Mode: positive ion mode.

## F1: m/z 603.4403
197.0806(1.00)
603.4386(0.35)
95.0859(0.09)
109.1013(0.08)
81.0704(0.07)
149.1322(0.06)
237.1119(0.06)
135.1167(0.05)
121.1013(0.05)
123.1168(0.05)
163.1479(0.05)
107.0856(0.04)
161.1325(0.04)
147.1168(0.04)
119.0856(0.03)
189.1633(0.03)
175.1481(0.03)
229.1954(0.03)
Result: Ion formula probably C40H59O4+. RT 14.5 min. Collision energy 25.
Fragment ions: 603.4386: C40H59O4+ (precursor); 237.1119: C13H17O4+; 197.0806: C10H13O4+; 163.1479: C12H19+; 161.1325: C12H17+; 149.1322: C11H17+; 147.1168: C11H15+; 135.1167: C10H15+; 123.1168: C9H15+; 121.1013: C9H13+; 109.1013: C8H13+; 107.0856: C8H11+; 95.0859: C7H11+; 81.0704: C6H9+

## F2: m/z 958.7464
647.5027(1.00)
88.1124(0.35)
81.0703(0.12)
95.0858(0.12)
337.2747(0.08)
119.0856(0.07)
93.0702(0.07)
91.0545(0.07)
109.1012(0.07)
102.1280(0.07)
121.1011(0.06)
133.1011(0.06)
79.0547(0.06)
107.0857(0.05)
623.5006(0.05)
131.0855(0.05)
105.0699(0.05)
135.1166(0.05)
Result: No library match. No formula scored well. Low-mass fragments fit 133.1011 C10H13+, 131.0855 C10H11+, 121.1011 C9H13+, 119.0856 C9H11+, 109.1012 C8H13+, 107.0857 C8H11+, 102.1280 C6H16N+, 95.0858 C7H11+, 93.0702 C7H9+, 91.0545 C7H7+, 88.1124 C5H14N+, 81.0703 C6H9+, 79.0547 C6H7+. RT 14.4 min. Collision energy 25.

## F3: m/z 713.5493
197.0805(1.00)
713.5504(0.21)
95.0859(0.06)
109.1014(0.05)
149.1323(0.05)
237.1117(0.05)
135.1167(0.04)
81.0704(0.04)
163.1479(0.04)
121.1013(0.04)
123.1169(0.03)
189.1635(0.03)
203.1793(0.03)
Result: Ion formula probably C48H73O4+. RT 14.5 min. Collision energy 25.
Fragment ions: 713.5504: C48H73O4+ (precursor); 237.1117: C13H17O4+; 197.0805: C10H13O4+; 149.1323: C11H17+; 135.1167: C10H15+; 109.1014: C8H13+; 95.0859: C7H11+

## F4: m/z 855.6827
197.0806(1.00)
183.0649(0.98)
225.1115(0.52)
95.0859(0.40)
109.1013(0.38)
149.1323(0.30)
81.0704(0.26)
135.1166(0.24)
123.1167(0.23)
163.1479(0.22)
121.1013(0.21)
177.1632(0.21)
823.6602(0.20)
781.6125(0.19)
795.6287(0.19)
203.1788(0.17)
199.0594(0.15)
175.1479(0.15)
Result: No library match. No formula scored well. Mass differences fit CH4O to 823.6602. Low-mass fragments fit 163.1479 C12H19+, 149.1323 C11H17+, 135.1166 C10H15+, 123.1167 C9H15+, 121.1013 C9H13+, 109.1013 C8H13+, 95.0859 C7H11+, 81.0704 C6H9+. RT 14.5 min. Collision energy 25.

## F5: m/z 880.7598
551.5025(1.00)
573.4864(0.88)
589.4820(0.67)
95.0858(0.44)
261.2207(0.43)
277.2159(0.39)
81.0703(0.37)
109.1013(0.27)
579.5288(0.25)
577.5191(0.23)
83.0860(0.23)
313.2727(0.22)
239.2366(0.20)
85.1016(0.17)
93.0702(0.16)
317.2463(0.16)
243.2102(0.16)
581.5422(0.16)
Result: Ion formula probably C53H102NO8+. RT 14.4 min. Collision energy 25.
Fragment ions: 577.5191: C37H69O4+; 551.5025: C35H67O4+; 277.2159: C18H29O2+; 261.2207: C18H29O+; 243.2102: C18H27+; 239.2366: C16H31O+; 109.1013: C8H13+; 95.0858: C7H11+; 93.0702: C7H9+; 85.1016: C6H13+; 83.0860: C6H11+; 81.0703: C6H9+

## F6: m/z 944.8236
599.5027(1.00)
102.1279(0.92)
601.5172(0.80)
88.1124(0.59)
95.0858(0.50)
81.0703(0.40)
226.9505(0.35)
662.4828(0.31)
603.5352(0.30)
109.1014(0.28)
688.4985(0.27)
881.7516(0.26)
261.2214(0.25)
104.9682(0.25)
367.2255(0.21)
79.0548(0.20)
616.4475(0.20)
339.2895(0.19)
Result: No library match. No formula scored well. Low-mass fragments fit 109.1014 C8H13+, 102.1279 C6H16N+, 95.0858 C7H11+, 88.1124 C5H14N+, 81.0703 C6H9+, 79.0548 C6H7+. The spectrum may be mixed. RT 14.4 min. Collision energy 25.

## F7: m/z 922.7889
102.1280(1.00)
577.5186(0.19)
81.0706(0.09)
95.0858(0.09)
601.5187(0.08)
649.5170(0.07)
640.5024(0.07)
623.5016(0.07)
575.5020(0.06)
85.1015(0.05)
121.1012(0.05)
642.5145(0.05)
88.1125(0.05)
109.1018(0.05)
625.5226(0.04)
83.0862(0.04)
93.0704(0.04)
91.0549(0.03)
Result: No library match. No formula scored well. Low-mass fragments fit 121.1012 C9H13+, 102.1280 C6H16N+, 95.0858 C7H11+, 85.1015 C6H13+, 81.0706 C6H9+. RT 14.5 min. Collision energy 25.

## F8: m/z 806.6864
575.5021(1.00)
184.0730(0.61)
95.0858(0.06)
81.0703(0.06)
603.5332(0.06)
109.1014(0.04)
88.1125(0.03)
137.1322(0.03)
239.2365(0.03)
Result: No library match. No formula scored well. Low-mass fragments fit 95.0858 C7H11+, 81.0703 C6H9+. RT 14.5 min. Collision energy 25.

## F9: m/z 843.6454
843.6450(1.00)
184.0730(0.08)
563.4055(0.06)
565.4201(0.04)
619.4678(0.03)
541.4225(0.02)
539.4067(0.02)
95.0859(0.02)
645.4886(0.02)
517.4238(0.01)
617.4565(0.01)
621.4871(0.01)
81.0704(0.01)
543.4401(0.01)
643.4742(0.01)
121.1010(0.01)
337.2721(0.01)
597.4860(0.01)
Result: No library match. No formula scored well. Low-mass fragments fit 121.1010 C9H13+, 95.0859 C7H11+, 81.0704 C6H9+. RT 14.4 min. Collision energy 25.

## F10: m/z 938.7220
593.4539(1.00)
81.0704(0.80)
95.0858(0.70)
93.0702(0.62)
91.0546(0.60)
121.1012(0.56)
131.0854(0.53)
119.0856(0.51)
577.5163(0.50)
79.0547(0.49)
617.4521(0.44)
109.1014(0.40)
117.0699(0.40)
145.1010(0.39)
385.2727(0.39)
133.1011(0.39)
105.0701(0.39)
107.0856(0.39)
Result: Ion formula C61H96NO6+; adduct and structure open. RT 14.4 min. Collision energy 25.
Fragment ions: 385.2727: C25H37O3+; 145.1010: C11H13+; 133.1011: C10H13+; 131.0854: C10H11+; 121.1012: C9H13+; 119.0856: C9H11+; 117.0699: C9H9+; 109.1014: C8H13+; 107.0856: C8H11+; 105.0701: C8H9+; 95.0858: C7H11+; 93.0702: C7H9+; 91.0546: C7H7+; 81.0704: C6H9+; 79.0547: C6H7+

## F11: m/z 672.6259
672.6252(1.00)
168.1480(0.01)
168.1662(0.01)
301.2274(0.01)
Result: Ion formula C42H83NNaO3+; adduct and structure open. Another ion of the same compound would help confirm this. RT 14.4 min. Collision energy 25.

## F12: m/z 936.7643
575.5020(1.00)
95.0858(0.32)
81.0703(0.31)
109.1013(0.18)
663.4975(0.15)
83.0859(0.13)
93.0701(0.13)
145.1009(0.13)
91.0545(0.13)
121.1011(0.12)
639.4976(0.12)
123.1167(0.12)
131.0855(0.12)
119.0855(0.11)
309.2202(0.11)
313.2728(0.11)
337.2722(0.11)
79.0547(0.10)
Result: Ion formula probably C59H102NO7+. RT 14.5 min. Collision energy 25.
Fragment ions: 663.4975: C43H67O5+; 639.4976: C41H67O5+; 575.5020: C37H67O4+; 145.1009: C11H13+; 131.0855: C10H11+; 123.1167: C9H15+; 121.1011: C9H13+; 119.0855: C9H11+; 109.1013: C8H13+; 95.0858: C7H11+; 93.0701: C7H9+; 91.0545: C7H7+; 83.0859: C6H11+; 81.0703: C6H9+; 79.0547: C6H7+

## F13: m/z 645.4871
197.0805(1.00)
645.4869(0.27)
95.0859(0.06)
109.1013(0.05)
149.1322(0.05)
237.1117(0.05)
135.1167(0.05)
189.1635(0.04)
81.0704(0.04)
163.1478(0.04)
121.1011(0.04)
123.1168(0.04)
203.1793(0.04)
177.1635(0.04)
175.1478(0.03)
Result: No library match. Ranked ion formulas (unconfirmed): C43H65O4+, score 0.85. The first would be C43H64O4 as [M+H]+. If C43H65O4+: fragment formulas: 237.1117 C13H17O4+, 197.0805 C10H13O4+, 189.1635 C14H21+, 163.1478 C12H19+, 149.1322 C11H17+, 135.1167 C10H15+, 109.1013 C8H13+, 95.0859 C7H11+, 81.0704 C6H9+. RT 14.5 min. Collision energy 25.

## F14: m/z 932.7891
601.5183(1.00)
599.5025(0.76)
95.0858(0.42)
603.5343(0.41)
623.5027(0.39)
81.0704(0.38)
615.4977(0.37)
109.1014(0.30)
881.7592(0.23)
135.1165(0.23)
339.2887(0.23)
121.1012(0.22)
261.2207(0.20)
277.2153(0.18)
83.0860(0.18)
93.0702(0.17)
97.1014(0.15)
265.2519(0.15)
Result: Ion C57H106NO8+, likely [M+NH4]+ of C57H102O8; structure open. RT 14.5 min. Collision energy 25.
Fragment ions: 615.4977: C39H67O5+; 603.5343: C39H71O4+; 601.5183: C39H69O4+; 599.5025: C39H67O4+; 339.2887: C21H39O3+; 265.2519: C18H33O+; 261.2207: C18H29O+; 135.1165: C10H15+; 121.1012: C9H13+; 109.1014: C8H13+; 97.1014: C7H13+; 95.0858: C7H11+; 93.0702: C7H9+; 83.0860: C6H11+; 81.0704: C6H9+

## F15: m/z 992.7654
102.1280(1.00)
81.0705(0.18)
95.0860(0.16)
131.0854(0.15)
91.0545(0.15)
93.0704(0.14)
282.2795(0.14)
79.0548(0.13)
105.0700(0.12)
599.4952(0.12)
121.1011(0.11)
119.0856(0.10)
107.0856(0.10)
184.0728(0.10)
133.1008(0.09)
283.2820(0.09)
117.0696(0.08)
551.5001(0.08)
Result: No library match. No formula scored well. Low-mass fragments fit 133.1008 C10H13+, 131.0854 C10H11+, 121.1011 C9H13+, 119.0856 C9H11+, 117.0696 C9H9+, 107.0856 C8H11+, 105.0700 C8H9+, 102.1280 C6H16N+, 95.0860 C7H11+, 93.0704 C7H9+, 91.0545 C7H7+, 81.0705 C6H9+, 79.0548 C6H7+. RT 14.5 min. Collision energy 25.

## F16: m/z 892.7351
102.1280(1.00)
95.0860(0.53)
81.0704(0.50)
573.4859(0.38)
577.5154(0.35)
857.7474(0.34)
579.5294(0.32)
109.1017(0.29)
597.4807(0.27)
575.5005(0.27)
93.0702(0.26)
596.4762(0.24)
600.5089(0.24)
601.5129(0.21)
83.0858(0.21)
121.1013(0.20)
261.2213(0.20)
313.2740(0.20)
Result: Ion formula probably C57H98NO6+. This scan alone may not settle the call. RT 14.5 min. Collision energy 25.
Fragment ions: 313.2740: C19H37O3+; 261.2213: C18H29O+; 121.1013: C9H13+; 109.1017: C8H13+; 102.1280: C6H16N+; 95.0860: C7H11+; 93.0702: C7H9+; 83.0858: C6H11+; 81.0704: C6H9+

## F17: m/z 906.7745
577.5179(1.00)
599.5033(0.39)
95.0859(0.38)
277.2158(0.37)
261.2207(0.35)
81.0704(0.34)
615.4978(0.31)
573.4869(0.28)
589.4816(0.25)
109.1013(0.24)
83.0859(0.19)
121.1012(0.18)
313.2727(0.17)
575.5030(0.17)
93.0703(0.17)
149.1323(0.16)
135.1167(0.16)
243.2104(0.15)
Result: Ion formula probably C55H104NO8+. RT 14.5 min. Collision energy 25.
Fragment ions: 589.4816: C37H65O5+; 577.5179: C37H69O4+; 575.5030: C37H67O4+; 573.4869: C37H65O4+; 277.2158: C18H29O2+; 261.2207: C18H29O+; 243.2104: C18H27+; 149.1323: C11H17+; 135.1167: C10H15+; 121.1012: C9H13+; 109.1013: C8H13+; 95.0859: C7H11+; 93.0703: C7H9+; 83.0859: C6H11+; 81.0704: C6H9+

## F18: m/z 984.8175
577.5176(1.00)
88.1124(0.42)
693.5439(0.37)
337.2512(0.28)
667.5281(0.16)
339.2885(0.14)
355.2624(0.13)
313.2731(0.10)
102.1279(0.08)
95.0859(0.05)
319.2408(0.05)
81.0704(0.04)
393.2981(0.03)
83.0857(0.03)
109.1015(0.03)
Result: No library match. No formula scored well. Low-mass fragments fit 102.1279 C6H16N+, 95.0859 C7H11+, 88.1124 C5H14N+. RT 14.4 min. Collision energy 25.

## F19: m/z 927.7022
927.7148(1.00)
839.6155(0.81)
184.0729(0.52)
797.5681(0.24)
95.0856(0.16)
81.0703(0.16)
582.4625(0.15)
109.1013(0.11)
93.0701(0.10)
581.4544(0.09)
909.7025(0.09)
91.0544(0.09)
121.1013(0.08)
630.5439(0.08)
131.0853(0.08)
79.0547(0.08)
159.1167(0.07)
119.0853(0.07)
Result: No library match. No formula scored well. Low-mass fragments fit 159.1167 C12H15+, 131.0853 C10H11+, 121.1013 C9H13+, 119.0853 C9H11+, 109.1013 C8H13+, 95.0856 C7H11+, 93.0701 C7H9+, 91.0544 C7H7+, 81.0703 C6H9+, 79.0547 C6H7+. RT 14.5 min. Collision energy 25.

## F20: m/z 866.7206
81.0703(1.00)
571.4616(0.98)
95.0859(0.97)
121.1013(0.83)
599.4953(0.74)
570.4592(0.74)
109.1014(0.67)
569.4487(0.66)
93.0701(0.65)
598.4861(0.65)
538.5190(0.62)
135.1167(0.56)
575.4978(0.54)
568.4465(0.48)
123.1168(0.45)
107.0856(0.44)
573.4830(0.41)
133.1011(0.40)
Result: Ion formula probably C55H96NO6+. RT 14.4 min. Collision energy 25.
Fragment ions: 598.4861: C38H64NO4+; 571.4616: C36H61NO4+•; 538.5190: C34H68NO3+; 135.1167: C10H15+; 133.1011: C10H13+; 123.1168: C9H15+; 121.1013: C9H13+; 109.1014: C8H13+; 107.0856: C8H11+; 95.0859: C7H11+; 93.0701: C7H9+; 81.0703: C6H9+

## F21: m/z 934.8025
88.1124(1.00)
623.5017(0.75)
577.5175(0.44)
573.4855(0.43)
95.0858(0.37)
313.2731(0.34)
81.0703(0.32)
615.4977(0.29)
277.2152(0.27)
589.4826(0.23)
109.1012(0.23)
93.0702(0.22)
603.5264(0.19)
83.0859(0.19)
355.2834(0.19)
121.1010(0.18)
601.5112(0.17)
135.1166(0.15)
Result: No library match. No formula scored well. Low-mass fragments fit 135.1166 C10H15+, 121.1010 C9H13+, 109.1012 C8H13+, 95.0858 C7H11+, 93.0702 C7H9+, 88.1124 C5H14N+, 83.0859 C6H11+, 81.0703 C6H9+. RT 14.4 min. Collision energy 25.

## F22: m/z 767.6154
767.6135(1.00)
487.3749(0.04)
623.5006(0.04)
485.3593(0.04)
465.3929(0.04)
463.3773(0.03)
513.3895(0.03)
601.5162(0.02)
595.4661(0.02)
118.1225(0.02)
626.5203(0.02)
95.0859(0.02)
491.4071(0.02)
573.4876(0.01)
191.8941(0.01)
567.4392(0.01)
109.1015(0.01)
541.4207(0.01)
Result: Ion C47H84NaO6+, likely [M+Na]+ of C47H84O6; structure open. Likely class: Glycerolipids. RT 14.4 min. Collision energy 25.
Fragment ions: 767.6135: C47H84NaO6+ (precursor); 623.5006: C39H68NaO4+; 601.5162: C37H70NaO4+; 567.4392: C35H60NaO4+; 491.4071: C29H56NaO4+; 487.3749: C29H52NaO4+; 485.3593: C29H50NaO4+; 109.1015: C8H13+; 95.0859: C7H11+

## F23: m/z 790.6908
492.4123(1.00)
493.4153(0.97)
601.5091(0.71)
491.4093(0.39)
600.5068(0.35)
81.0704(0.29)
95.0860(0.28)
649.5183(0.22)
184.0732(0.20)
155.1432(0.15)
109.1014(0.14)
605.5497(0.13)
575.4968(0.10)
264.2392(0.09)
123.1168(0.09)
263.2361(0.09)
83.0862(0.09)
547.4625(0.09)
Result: Ion formula probably C49H92NO6+. RT 14.5 min. Collision energy 25.
Fragment ions: 605.5497: C39H73O4+; 601.5091: C38H67NO4+•; 493.4153: C30H55NO4+•; 491.4093: C31H55O4+; 184.0732: C9H12O4+•; 155.1432: C10H19O+; 123.1168: C9H15+; 109.1014: C8H13+; 95.0860: C7H11+; 83.0862: C6H11+; 81.0704: C6H9+

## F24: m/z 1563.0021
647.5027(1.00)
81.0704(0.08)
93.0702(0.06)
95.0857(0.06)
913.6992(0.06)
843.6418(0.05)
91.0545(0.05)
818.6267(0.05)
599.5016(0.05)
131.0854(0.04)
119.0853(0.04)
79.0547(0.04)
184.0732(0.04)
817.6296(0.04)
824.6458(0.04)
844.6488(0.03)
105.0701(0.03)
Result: Ion formula probably C89H146NO17P2+. Some main peaks are unassigned, so the spectrum may be mixed. RT 14.4 min. Collision energy 25.

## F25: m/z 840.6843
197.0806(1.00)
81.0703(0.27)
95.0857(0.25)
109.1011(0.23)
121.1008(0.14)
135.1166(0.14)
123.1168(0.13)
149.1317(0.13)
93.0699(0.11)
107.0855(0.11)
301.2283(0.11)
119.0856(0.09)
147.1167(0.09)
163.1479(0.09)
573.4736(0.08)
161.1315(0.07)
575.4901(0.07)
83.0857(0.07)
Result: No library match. No formula scored well. Low-mass fragments fit 163.1479 C12H19+, 147.1167 C11H15+, 135.1166 C10H15+, 123.1168 C9H15+, 121.1008 C9H13+, 119.0856 C9H11+, 109.1011 C8H13+, 107.0855 C8H11+, 95.0857 C7H11+, 93.0699 C7H9+, 83.0857 C6H11+, 81.0703 C6H9+. RT 14.5 min. Collision energy 25.

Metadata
Mass spectrometer: Thermo Q Exactive Plus Orbitrap
Study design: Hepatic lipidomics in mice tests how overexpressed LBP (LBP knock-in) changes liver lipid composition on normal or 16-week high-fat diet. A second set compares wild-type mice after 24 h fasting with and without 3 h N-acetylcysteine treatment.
Method: positive mode, reversed phase C18
Run type: pooled QC
This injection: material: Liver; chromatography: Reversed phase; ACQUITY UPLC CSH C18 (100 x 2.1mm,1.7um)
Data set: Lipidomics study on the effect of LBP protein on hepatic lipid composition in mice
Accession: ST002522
